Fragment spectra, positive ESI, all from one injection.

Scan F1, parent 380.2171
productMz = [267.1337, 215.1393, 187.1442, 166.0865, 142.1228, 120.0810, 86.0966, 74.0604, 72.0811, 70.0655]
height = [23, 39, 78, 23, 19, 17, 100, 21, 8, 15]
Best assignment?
Tentatively Thr-Ile-Phe, CCC(C)C(NC(=O)C(N)C(C)O)C(=O)NC(Cc1ccccc1)C(=O)O or a related isomer (C19H29N3O5, [M+H]+). Likely class: Polypeptides. Confidence 0.52. Retention time: 143 s.
Peak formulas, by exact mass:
m/z 267.1337 C13H19N2O4+
m/z 215.1393 C10H19N2O3+
m/z 187.1442 C9H19N2O2+
m/z 166.0865 C9H12NO2+
m/z 142.1228 C8H16NO+
m/z 120.0810 C8H10N+
m/z 86.0966 C5H12N+
m/z 74.0604 C3H8NO+
m/z 72.0811 C4H10N+
m/z 70.0655 C4H8N+
Structure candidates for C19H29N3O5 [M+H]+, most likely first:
Ile-Thr-Phe, CCC(C)C(N)C(=O)NC(C(=O)NC(Cc1ccccc1)C(=O)O)C(C)O: 30%
Leu-Thr-Phe, CC(C)CC(N)C(=O)NC(C(=O)NC(Cc1ccccc1)C(=O)O)C(C)O: 8%
Thr-Ile-Phe, CCC(C)C(NC(=O)C(N)C(C)O)C(=O)NC(Cc1ccccc1)C(=O)O: 3%
something else: 59%

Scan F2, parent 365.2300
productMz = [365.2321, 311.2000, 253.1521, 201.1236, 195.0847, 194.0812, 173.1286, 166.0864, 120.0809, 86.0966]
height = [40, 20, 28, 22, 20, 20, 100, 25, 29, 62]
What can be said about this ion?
Tentative formulas, best first: C16H33N2O7+ (71% of fragment height). Precursor loses 3 H2O to 311.2000. Small ions: 120.0809 C8H10N+, 86.0966 C5H12N+. Retention time: 143 s.

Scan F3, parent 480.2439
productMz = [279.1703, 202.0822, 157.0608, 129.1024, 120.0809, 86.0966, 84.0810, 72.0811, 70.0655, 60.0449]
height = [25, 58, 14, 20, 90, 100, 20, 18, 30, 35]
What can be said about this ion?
Small ions: 157.0608 C6H9N2O3+, 120.0809 C8H10N+, 86.0966 C5H12N+, 84.0810 C5H10N+, 72.0811 C4H10N+, 70.0655 C4H8N+, 60.0449 C2H6NO+. Retention time: 144 s.

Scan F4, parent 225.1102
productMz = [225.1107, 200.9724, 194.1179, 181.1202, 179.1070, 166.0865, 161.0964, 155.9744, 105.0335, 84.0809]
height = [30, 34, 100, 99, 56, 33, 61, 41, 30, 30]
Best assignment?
Precursor loses CO2 to 181.1202. Small ions: 84.0809 C5H10N+. Retention time: 145 s.

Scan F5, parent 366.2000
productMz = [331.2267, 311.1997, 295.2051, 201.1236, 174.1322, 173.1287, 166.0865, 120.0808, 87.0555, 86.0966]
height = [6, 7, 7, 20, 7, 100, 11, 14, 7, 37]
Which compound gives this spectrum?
Tentatively Ser-Leu-Phe, CC(C)CC(NC(=O)C(N)CO)C(=O)NC(Cc1ccccc1)C(=O)O or a related isomer (C18H27N3O5, [M+H]+). Likely class: Polypeptides. Confidence 0.52. Retention time: 145 s.
Peak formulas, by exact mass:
m/z 201.1236 C9H17N2O3+
m/z 173.1287 C8H17N2O2+
m/z 166.0865 C9H12NO2+
m/z 120.0808 C8H10N+
m/z 87.0555 C3H7N2O+
m/z 86.0966 C5H12N+
Structure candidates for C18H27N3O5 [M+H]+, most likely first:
Ser-Ile-Phe, CCC(C)C(NC(=O)C(N)CO)C(=O)NC(Cc1ccccc1)C(=O)O: 23%
Ser-Leu-Phe, CC(C)CC(NC(=O)C(N)CO)C(=O)NC(Cc1ccccc1)C(=O)O: 13%
something else: 64%

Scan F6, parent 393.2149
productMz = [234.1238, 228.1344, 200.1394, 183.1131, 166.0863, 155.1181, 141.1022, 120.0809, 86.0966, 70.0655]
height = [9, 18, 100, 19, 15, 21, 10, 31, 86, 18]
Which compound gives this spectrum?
Tentatively Asn-Ile-Phe, CCC(C)C(NC(=O)C(N)CC(N)=O)C(=O)NC(Cc1ccccc1)C(=O)O or a related isomer (C19H28N4O5, [M+H]+). Likely class: Polypeptides. Confidence 0.52. Retention time: 145 s.
Peak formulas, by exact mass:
m/z 234.1238 C12H16N3O2+
m/z 228.1344 C10H18N3O3+
m/z 200.1394 C9H18N3O2+
m/z 183.1131 C9H15N2O2+
m/z 166.0863 C9H12NO2+
m/z 155.1181 C8H15N2O+
m/z 141.1022 C7H13N2O+
m/z 120.0809 C8H10N+
m/z 86.0966 C5H12N+
m/z 70.0655 C4H8N+
Structure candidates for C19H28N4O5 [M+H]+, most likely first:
Asn-Ile-Phe, CCC(C)C(NC(=O)C(N)CC(N)=O)C(=O)NC(Cc1ccccc1)C(=O)O: 9%
Asn-Leu-Phe, CC(C)CC(NC(=O)C(N)CC(N)=O)C(=O)NC(Cc1ccccc1)C(=O)O: 8%
something else: 83%

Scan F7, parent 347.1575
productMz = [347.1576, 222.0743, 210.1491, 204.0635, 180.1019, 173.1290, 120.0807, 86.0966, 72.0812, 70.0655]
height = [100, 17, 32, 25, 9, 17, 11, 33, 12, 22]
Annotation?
Small ions: 120.0807 C8H10N+, 86.0966 C5H12N+, 72.0812 C4H10N+, 70.0655 C4H8N+. Retention time: 146 s.

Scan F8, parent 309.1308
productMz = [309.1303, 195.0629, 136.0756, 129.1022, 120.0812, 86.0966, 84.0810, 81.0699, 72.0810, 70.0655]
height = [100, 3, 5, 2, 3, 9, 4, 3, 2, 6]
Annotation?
Tentative formulas, best first: C11H21N2O8+ (87% of fragment height); C12H25N2O3S2+ (94% of fragment height). Small ions: 120.0812 C8H10N+, 86.0966 C5H12N+, 84.0810 C5H10N+, 81.0699 C6H9+, 72.0810 C4H10N+, 70.0655 C4H8N+. Retention time: 146 s.

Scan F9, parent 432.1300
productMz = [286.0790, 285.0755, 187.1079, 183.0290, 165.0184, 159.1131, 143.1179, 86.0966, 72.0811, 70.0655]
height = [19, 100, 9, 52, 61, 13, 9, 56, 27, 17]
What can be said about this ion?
Small ions: 86.0966 C5H12N+, 72.0811 C4H10N+, 70.0655 C4H8N+. Retention time: 146 s.

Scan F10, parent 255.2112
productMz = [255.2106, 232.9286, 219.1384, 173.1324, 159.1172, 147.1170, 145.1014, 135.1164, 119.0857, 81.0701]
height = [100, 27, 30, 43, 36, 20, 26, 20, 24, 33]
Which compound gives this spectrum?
Small ions: 173.1324 C13H17+, 159.1172 C12H15+, 147.1170 C11H15+, 145.1014 C11H13+, 135.1164 C10H15+, 119.0857 C9H11+, 81.0701 C6H9+. Retention time: 147 s.

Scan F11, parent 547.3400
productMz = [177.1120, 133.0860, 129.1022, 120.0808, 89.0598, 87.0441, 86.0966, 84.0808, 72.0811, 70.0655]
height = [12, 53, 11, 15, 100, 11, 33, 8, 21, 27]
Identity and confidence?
Small ions: 120.0808 C8H10N+, 89.0598 C4H9O2+, 87.0441 C4H7O2+, 86.0966 C5H12N+, 84.0808 C5H10N+, 72.0811 C4H10N+, 70.0655 C4H8N+. Retention time: 147 s.

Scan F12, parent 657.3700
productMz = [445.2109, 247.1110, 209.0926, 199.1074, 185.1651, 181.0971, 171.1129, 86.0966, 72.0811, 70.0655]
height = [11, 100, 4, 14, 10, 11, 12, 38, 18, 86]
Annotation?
Small ions: 86.0966 C5H12N+, 72.0811 C4H10N+, 70.0655 C4H8N+. Retention time: 148 s.

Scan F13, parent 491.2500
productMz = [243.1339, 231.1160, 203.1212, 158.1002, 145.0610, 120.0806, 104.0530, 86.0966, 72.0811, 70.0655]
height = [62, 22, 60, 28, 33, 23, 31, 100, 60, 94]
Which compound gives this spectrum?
Small ions: 145.0610 C5H9N2O3+, 120.0806 C8H10N+, 86.0966 C5H12N+, 72.0811 C4H10N+, 70.0655 C4H8N+. Retention time: 148 s.

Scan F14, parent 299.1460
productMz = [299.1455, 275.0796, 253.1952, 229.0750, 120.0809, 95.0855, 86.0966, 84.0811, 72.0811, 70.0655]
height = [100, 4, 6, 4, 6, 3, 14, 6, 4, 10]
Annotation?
Small ions: 95.0855 C7H11+, 86.0966 C5H12N+, 84.0811 C5H10N+, 72.0811 C4H10N+, 70.0655 C4H8N+. Retention time: 148 s.

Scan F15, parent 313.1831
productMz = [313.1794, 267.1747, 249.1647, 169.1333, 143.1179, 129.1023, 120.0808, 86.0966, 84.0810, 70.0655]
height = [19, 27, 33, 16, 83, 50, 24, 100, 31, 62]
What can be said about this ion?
Small ions: 86.0966 C5H12N+, 84.0810 C5H10N+, 70.0655 C4H8N+. Retention time: 148 s.

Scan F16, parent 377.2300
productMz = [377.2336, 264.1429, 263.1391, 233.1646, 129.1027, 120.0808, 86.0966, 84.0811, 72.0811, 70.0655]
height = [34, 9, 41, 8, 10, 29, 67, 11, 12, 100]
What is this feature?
Tentative composition C17H33N2O7+. This spectrum alone may not be enough to confirm it. Confidence 0.51. Retention time: 149 s.
Peak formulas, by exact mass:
m/z 263.1391 C14H19N2O3+
m/z 233.1646 C14H21N2O+
m/z 129.1027 C6H13N2O+
m/z 120.0808 C8H10N+
m/z 86.0966 C5H12N+
m/z 84.0811 C5H10N+
m/z 72.0811 C4H10N+
m/z 70.0655 C4H8N+

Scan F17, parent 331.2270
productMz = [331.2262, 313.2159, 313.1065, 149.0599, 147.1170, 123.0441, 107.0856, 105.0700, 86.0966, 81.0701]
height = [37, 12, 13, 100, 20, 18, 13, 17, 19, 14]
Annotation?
Precursor loses H2O to 313.2159. Small ions: 147.1170 C11H15+, 107.0856 C8H11+, 105.0700 C8H9+, 86.0966 C5H12N+, 81.0701 C6H9+. Retention time: 149 s.

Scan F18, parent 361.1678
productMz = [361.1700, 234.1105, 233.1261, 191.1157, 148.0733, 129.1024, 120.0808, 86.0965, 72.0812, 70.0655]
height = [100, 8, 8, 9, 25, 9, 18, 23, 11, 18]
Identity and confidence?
Small ions: 120.0808 C8H10N+, 86.0965 C5H12N+, 72.0812 C4H10N+, 70.0655 C4H8N+. Retention time: 149 s.

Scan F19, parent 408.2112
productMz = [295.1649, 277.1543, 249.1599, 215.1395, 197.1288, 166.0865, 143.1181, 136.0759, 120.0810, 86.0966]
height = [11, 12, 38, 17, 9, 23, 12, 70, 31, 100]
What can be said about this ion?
Likely formula C20H29N3O6 ([M+H]+, ion C20H30N3O6+). Likely class: Polypeptides. Confidence 0.97. Retention time: 149 s.
Peak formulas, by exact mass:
m/z 295.1649 C15H23N2O4+
m/z 277.1543 C15H21N2O3+
m/z 249.1599 C14H21N2O2+
m/z 215.1395 C10H19N2O3+
m/z 197.1288 C10H17N2O2+
m/z 166.0865 C9H12NO2+
m/z 143.1181 C7H15N2O+
m/z 136.0759 C8H10NO+
m/z 120.0810 C8H10N+
m/z 86.0966 C5H12N+
Structure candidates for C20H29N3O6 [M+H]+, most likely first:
Glu-Leu-Phe, CC(C)CC(NC(=O)C(N)CCC(=O)O)C(=O)NC(Cc1ccccc1)C(=O)O: 8%
Glu-Ile-Phe, CCC(C)C(NC(=O)C(N)CCC(=O)O)C(=O)NC(Cc1ccccc1)C(=O)O: 3%
something else: 89%

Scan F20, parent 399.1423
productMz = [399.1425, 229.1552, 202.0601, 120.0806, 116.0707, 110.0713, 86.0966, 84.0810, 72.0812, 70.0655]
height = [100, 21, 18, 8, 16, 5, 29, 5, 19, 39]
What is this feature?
Small ions: 120.0806 C8H10N+, 116.0707 C5H10NO2+, 86.0966 C5H12N+, 84.0810 C5H10N+, 72.0812 C4H10N+, 70.0655 C4H8N+. Retention time: 150 s.

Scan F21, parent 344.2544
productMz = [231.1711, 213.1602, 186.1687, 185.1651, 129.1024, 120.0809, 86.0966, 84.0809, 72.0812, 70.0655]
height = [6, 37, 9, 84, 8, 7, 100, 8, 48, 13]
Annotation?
Tentatively Val-Leu-Ile, CCC(C)C(NC(=O)C(CC(C)C)NC(=O)C(N)C(C)C)C(=O)O or a related isomer (C17H33N3O4, [M+H]+). Likely class: Polypeptides. Confidence 0.51. Retention time: 150 s.
Peak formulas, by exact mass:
m/z 231.1711 C11H23N2O3+
m/z 213.1602 C11H21N2O2+
m/z 185.1651 C10H21N2O+
m/z 129.1024 C6H13N2O+
m/z 120.0809 C8H10N+
m/z 86.0966 C5H12N+
m/z 84.0809 C5H10N+
m/z 72.0812 C4H10N+
m/z 70.0655 C4H8N+
Structure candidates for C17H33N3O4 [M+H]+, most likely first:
Val-Ile-Ile, CCC(C)C(NC(=O)C(NC(=O)C(N)C(C)C)C(C)CC)C(=O)O: 6%
Val-Ile-Leu, CCC(C)C(NC(=O)C(N)C(C)C)C(=O)NC(CC(C)C)C(=O)O: 4%
Val-Leu-Ile, CCC(C)C(NC(=O)C(CC(C)C)NC(=O)C(N)C(C)C)C(=O)O: 3%
something else: 87%

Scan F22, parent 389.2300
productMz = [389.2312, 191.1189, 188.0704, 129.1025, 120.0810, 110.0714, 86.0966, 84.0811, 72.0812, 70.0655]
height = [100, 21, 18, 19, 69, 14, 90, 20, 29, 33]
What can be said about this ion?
Small ions: 120.0810 C8H10N+, 86.0966 C5H12N+, 84.0811 C5H10N+, 72.0812 C4H10N+, 70.0655 C4H8N+. Retention time: 150 s.

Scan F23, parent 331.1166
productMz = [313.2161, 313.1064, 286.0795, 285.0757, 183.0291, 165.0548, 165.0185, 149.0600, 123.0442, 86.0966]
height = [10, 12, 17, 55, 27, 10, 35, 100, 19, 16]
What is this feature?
Precursor loses H2O to 313.1064, C2H6O to 285.0757. Small ions: 86.0966 C5H12N+. Retention time: 151 s.

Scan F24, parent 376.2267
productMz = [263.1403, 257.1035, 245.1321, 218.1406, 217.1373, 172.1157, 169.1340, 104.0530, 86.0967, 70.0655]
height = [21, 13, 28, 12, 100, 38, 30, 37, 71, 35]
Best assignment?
Tentative composition C17H34N3O4S+. A better scan would help confirm this. Confidence 0.71. Retention time: 151 s.
Peak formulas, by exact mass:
m/z 245.1321 C11H21N2O2S+
m/z 217.1373 C10H21N2OS+
m/z 172.1157 C9H18NS+
m/z 169.1340 C9H17N2O+
m/z 104.0530 C4H10NS+
m/z 86.0967 C5H12N+
m/z 70.0655 C4H8N+

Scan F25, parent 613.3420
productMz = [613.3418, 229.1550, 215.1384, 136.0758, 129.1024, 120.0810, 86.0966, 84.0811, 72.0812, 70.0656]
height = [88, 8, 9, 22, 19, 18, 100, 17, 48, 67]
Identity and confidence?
Small ions: 120.0810 C8H10N+, 86.0966 C5H12N+, 84.0811 C5H10N+, 72.0812 C4H10N+, 70.0656 C4H8N+. Retention time: 152 s.

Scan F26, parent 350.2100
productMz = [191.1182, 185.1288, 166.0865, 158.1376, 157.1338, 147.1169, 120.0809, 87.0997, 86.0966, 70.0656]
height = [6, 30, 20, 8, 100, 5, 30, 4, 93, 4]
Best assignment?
Likely formula C18H27N3O4 ([M+H]+, ion C18H28N3O4+). Likely class: Polypeptides. Confidence 0.98. Retention time: 152 s.
Peak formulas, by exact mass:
m/z 191.1182 C11H15N2O+
m/z 185.1288 C9H17N2O2+
m/z 166.0865 C9H12NO2+
m/z 157.1338 C8H17N2O+
m/z 147.1169 C11H15+
m/z 120.0809 C8H10N+
m/z 86.0966 C5H12N+
m/z 70.0656 C4H8N+
Structure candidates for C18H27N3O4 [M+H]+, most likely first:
Ala-Ile-Phe, CCC(C)C(NC(=O)C(C)N)C(=O)NC(Cc1ccccc1)C(=O)O: 8%
Leu-Ala-Phe, CC(C)CC(N)C(=O)NC(C)C(=O)NC(Cc1ccccc1)C(=O)O: 5%
something else: 87%

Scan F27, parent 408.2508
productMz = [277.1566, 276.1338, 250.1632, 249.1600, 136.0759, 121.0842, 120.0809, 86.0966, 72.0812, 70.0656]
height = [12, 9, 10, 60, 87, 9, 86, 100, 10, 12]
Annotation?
Tentatively Tyr-Leu-Ile, CCC(C)C(NC(=O)C(CC(C)C)NC(=O)C(N)Cc1ccc(O)cc1)C(=O)O or a related isomer (C21H33N3O5, [M+H]+). Confidence 0.52. Retention time: 152 s.
Peak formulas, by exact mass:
m/z 277.1566 C15H21N2O3+
m/z 276.1338 C14H18N3O3+
m/z 249.1600 C14H21N2O2+
m/z 136.0759 C8H10NO+
m/z 120.0809 C8H10N+
m/z 86.0966 C5H12N+
m/z 72.0812 C4H10N+
m/z 70.0656 C4H8N+

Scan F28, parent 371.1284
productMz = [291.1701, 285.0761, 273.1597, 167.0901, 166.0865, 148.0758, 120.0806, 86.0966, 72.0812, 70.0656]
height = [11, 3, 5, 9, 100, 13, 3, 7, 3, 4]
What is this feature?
Tentative formulas, best first: C16H23N2O6S+ (93% of fragment height). Small ions: 86.0966 C5H12N+. Retention time: 153 s.

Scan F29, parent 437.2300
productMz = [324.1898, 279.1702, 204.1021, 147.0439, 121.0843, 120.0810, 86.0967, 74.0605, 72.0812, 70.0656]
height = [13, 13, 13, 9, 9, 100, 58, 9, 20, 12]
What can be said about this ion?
Small ions: 120.0810 C8H10N+, 86.0967 C5H12N+, 74.0605 C3H8NO+, 72.0812 C4H10N+, 70.0656 C4H8N+. Retention time: 154 s.

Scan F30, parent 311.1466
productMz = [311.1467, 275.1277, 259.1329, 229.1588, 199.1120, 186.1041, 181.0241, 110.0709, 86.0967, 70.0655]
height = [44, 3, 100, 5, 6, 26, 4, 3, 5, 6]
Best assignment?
Small ions: 86.0967 C5H12N+, 70.0655 C4H8N+. Retention time: 154 s.

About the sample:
Species: Rattus norvegicus
Mass spectrometer: Q Exactive
Study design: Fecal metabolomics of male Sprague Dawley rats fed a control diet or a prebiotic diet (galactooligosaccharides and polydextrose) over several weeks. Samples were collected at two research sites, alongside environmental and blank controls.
Sample: material: feces
Study: ONR RatStudy
